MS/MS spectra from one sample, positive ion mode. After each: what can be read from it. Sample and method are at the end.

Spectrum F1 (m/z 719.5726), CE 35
82.051 6
89.060 13
106.891 6
125.001 10 C2H6O4P+
133.087 8
153.140 7
177.114 8
184.075 100 C12H10NO+
242.264 6
292.305 7
366.777 7
403.675 6
488.443 8
489.326 7
-> Likely formula C39H79N2O7P ([M+H]+, ion C39H80N2O7P+). This scan alone may not settle the call. It comes off at 6.2 min.

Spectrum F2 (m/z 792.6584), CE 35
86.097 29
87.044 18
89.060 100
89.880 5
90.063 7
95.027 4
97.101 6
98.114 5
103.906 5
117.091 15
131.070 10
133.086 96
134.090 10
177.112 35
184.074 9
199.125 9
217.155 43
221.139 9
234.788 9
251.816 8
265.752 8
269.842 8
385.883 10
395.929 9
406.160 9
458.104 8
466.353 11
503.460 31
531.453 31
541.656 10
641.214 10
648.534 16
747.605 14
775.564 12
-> By mass alone: 131.070 C6H11O3+, 117.091 C6H13O2+, 97.101 C7H13+, 89.060 C4H9O2+, 87.044 C4H7O2+, 86.097 C5H12N+. The spectrum may be mixed. It comes off at 6.2 min.

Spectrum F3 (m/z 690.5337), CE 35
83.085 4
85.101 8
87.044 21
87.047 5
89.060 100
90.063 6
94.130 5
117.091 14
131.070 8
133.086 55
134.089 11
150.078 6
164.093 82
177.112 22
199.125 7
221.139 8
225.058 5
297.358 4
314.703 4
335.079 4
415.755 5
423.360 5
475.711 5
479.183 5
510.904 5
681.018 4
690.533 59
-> By mass alone: 164.093 C7H10N5+, 150.078 C6H8N5+, 131.070 C6H11O3+, 117.091 C6H13O2+, 89.060 C4H9O2+, 87.044 C4H7O2+, 85.101 C6H13+. The spectrum may be mixed. It comes off at 6.2 min.

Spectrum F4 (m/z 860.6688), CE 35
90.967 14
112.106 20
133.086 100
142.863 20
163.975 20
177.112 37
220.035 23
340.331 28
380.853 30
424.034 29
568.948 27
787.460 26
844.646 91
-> Ion formula probably C44H94NO14+. This scan alone may not settle the call. It comes off at 6.3 min.

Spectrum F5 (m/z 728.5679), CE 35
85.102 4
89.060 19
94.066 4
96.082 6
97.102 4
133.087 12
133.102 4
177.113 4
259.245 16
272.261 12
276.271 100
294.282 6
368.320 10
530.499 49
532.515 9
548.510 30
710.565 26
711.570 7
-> Ion formula C41H78NO9+; adduct and structure open. It comes off at 6.3 min.

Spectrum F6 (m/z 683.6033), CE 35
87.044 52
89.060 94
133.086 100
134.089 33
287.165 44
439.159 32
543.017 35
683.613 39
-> Ion formula probably C41H80NO6+. The selected precursor is its M+1 isotope peak. It comes off at 6.3 min.

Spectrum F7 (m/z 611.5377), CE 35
89.060 30
115.087 98 C5H11N2O+
133.086 32
292.907 21
351.301 38 C21H39N2O2+
369.313 33 C21H41N2O3+
406.466 22
434.380 23
491.729 22
590.748 21
611.537 100 C36H71N2O5+ precursor
-> [M+H]+ of C36H70N2O5; probably NAOrn 15:0/16:0, CCCCCCCCCCCCCCC(=O)OC(CCCCCCCC)CCCCCCC(=O)NC(CCCN)C(=O)O or a near isomer. It comes off at 6.2 min.
Structure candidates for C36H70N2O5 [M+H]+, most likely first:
- 0.44 NAOrn 15:0/16:0, CCCCCCCCCCCCCCC(=O)OC(CCCCCCCC)CCCCCCC(=O)NC(CCCN)C(=O)O
- 0.04 5-amino-2-(7-henicosanoyloxydecanoylamino)pentanoic acid, CCCCCCCCCCCCCCCCCCCCC(=O)OC(CCC)CCCCCC(=O)NC(CCCN)C(=O)O
- 0.04 5-amino-2-(9-decanoyloxyhenicosanoylamino)pentanoic acid, CCCCCCCCCCCCC(CCCCCCCC(=O)NC(CCCN)C(=O)O)OC(=O)CCCCCCCCC
- 0.04 5-amino-2-(9-undecanoyloxyicosanoylamino)pentanoic acid, CCCCCCCCCCCC(CCCCCCCC(=O)NC(CCCN)C(=O)O)OC(=O)CCCCCCCCCC
- 0.44 something else

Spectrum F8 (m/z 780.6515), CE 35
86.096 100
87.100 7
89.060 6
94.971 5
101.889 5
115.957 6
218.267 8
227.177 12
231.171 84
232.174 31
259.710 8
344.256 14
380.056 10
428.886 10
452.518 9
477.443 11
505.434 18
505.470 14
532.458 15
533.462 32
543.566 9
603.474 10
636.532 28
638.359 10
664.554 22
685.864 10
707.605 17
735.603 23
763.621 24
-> By mass alone: 89.060 C4H9O2+, 86.096 C5H12N+. It comes off at 6.2 min.

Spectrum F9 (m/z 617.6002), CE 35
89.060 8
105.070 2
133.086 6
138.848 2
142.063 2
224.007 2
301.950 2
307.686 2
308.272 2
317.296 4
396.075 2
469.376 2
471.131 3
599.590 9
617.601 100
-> Neutral losses: H2O to 599.590. By mass alone: 105.070 C8H9+, 89.060 C4H9O2+. The spectrum may be mixed. It comes off at 6.2 min.

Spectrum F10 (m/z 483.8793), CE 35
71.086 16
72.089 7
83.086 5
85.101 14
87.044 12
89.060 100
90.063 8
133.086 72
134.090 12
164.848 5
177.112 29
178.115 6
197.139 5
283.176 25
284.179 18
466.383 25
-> By mass alone: 89.060 C4H9O2+, 87.044 C4H7O2+, 85.101 C6H13+, 71.086 C5H11+. The spectrum may be mixed. It comes off at 6.3 min.

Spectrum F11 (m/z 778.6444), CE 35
86.096 96 C5H12N+
89.060 19
133.086 21
177.112 5
186.149 8 C10H20NO2+
199.181 14 C11H23N2O+
227.176 19 C12H23N2O2+
231.171 100 C11H23N2O3+
245.187 7 C12H25N2O3+
344.256 18
413.279 6 C25H37N2O3+
418.370 5 C27H48NO2+
489.445 8
503.460 52 C32H59N2O2+
517.434 5 C27H57N4O5+
531.454 68 C33H59N2O3+
535.451 6
548.480 10 C33H62N3O3+
549.465 15 C33H61N2O4+
558.855 5
589.522 13 C41H67NO+•
616.542 8 C38H70N3O3+ loss of C6H14N2O3
644.540 6
648.534 10
662.550 45
733.623 24 C43H81N4O5+ loss of CH3NO
761.618 31 C44H81N4O6+ loss of NH3
-> Ion formula probably C44H84N5O6+. The spectrum may be mixed. It comes off at 6.2 min.

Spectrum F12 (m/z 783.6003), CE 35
87.065 2
87.068 2
89.060 3
95.879 1
97.904 1
117.104 1
184.074 4 C10H11NNaO+
203.188 1
242.959 2
311.759 1
320.004 2
373.775 2
382.318 2
458.362 3
532.262 2
571.446 11
624.677 2
670.515 6
684.531 20
753.587 6 C43H78N4NaO5+ loss of CH2O
783.599 100 C44H80N4NaO6+ precursor
-> Ion formula probably C44H80N4NaO6+. Another ion of the same compound would help confirm this. It comes off at 6.3 min.

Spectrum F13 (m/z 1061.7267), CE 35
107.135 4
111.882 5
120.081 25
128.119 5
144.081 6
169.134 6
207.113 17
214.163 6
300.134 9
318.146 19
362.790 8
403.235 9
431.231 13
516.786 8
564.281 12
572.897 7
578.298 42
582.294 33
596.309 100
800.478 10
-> By mass alone: 169.134 C9H17N2O+, 144.081 C10H10N+, 120.081 C8H10N+. It comes off at 6.2 min.

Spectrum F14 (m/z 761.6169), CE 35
86.096 100 C5H12N+
87.044 6 C4H7O2+
89.060 21
109.911 5
133.086 26
159.190 7
177.113 8
186.080 9
199.181 14 C11H23N2O+
227.176 13 C12H23N2O2+
231.171 72 C11H23N2O3+
344.258 8 C22H34NO2+
361.960 8
370.442 8
390.375 13 C26H48NO+
497.588 9
503.458 45 C32H59N2O2+
531.454 65 C33H59N2O3+
534.281 10
549.464 17 C33H61N2O4+
589.521 12 C38H69O4+ loss of C6H12N4O2
616.544 15
662.549 21
-> Ion formula probably C44H81N4O6+. Another ion of the same compound would help confirm this. It comes off at 6.2 min.

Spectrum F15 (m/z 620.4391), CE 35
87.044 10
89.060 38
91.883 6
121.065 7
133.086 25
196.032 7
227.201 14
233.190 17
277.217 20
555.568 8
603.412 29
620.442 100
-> Neutral losses: NH3 to 603.412. By mass alone: 121.065 C8H9O+, 89.060 C4H9O2+, 87.044 C4H7O2+. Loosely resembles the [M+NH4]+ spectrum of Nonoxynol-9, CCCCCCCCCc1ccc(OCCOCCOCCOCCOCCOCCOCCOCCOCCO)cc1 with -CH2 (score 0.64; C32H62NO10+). It comes off at 6.2 min.

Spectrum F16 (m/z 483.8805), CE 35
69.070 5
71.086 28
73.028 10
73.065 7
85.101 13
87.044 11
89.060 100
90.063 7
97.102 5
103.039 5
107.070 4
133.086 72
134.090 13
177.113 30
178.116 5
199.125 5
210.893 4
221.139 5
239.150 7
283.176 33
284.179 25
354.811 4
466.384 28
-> By mass alone: 103.039 C4H7O3+, 97.102 C7H13+, 89.060 C4H9O2+, 87.044 C4H7O2+, 85.101 C6H13+, 73.065 C4H9O+, 73.028 C3H5O2+, 71.086 C5H11+, 69.070 C5H9+. The spectrum may be mixed. It comes off at 6.2 min.

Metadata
Organism or sample type: Homo sapiens
MS platform: Obitrap ID-X Tribrid
Clinical group: deceased body donor
Material: tibial bone
Decomposition stage: Skeletonised
Method: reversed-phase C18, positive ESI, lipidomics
Time: 219 days post-mortem
Project: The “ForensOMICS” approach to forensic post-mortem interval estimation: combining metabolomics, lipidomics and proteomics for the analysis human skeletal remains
